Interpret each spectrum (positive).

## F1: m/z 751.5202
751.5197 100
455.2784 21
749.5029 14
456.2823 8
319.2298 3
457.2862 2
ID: Candidate ion formulas, none certain: C43H77O6P2+ (score 0.09, explains 100%). It comes off at 458 s.

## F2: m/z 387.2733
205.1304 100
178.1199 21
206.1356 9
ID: Composition C20H36N4NaO2+; not identified further. Confidence 0.98. It comes off at 244 s.
Peak assignments: 178.1199 = C9H17NNaO+; 205.1304 = C10H18N2NaO+

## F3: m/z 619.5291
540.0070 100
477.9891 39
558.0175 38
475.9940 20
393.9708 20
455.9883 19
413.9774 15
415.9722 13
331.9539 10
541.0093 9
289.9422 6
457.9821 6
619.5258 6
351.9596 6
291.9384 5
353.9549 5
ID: Composition C39H71O5+; not identified further. Some main peaks are unassigned, so the spectrum may be mixed. It comes off at 761 s.

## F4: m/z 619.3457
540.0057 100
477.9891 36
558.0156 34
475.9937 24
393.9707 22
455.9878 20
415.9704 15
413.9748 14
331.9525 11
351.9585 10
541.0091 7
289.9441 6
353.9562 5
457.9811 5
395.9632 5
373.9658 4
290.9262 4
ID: Tentative composition C33H48N4NaO6+. This ion alone may not settle the call. Some main peaks are unassigned, so the spectrum may be mixed. It comes off at 353 s.

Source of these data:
Source: Homo sapiens
Mass spectrometer: maXis
Study design: Untargeted LC-MS/MS metabolomics of human fecal samples extracted with methanol.
Preparation in this study: Standard methanol extraction of feces; C18 reversed-phase UHPLC; Bruker maXis Impact Q-TOF, positive mode LC-MS/MS.
This injection: extract: methanol; method: C18 RP-UHPLC, positive mode, maXis Impact; material: feces
Dataset: DDW fecal samples
